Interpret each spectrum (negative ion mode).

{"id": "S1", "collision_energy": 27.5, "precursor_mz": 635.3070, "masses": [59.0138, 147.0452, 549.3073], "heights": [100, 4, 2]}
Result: Ion C33H47O12-, likely [M+HCOO]- of C32H46O10; structure open. Class: Steroids and steroid derivatives. (p = 0.72).
Possible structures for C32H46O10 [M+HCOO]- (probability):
- tanghinin, COC1C(O)C(C)OC(OC2CCC3(C)C(C2)CC2OC24C3CCC2(C)C(C3=CC(=O)OC3)CCC24O)C1OC(C)=O, p=0.15
- other, p=0.85
Annotated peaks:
- 59.0138: C2H3O2-
- 147.0452: C9H7O2-

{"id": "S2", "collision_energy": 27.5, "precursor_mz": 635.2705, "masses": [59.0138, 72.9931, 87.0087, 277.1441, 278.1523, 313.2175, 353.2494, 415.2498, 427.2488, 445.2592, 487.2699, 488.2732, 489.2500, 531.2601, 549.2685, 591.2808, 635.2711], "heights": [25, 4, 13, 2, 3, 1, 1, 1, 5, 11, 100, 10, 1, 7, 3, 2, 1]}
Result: Ion formula probably C32H43O13-. (p = 0.64).
Annotated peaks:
- 59.0138: C2H3O2-
- 72.9931: C2HO3-
- 87.0087: C3H3O3-
- 427.2488: C26H35O5-
- 487.2699: C28H39O7-
- 531.2601: C29H39O9-
- 635.2711: C32H43O13- precursor

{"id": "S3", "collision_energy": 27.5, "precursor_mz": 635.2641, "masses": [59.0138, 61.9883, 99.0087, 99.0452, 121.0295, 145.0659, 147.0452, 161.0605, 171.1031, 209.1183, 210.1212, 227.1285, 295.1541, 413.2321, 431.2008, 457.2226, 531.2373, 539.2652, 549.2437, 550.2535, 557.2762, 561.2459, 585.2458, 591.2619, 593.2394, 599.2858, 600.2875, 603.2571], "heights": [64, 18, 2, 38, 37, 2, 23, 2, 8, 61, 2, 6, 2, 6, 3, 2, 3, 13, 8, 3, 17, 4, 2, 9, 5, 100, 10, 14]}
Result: Fragments with one fitting formula: 171.1031 C9H15O3-, 99.0452 C5H7O2-, 59.0138 C2H3O2-. No formula scored well. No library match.

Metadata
Source given for the study: Melia azedarach
MS platform: Q Exactive
Data set: Reference metabolome of Melia azedarach, several tissues, redundant spectra removed
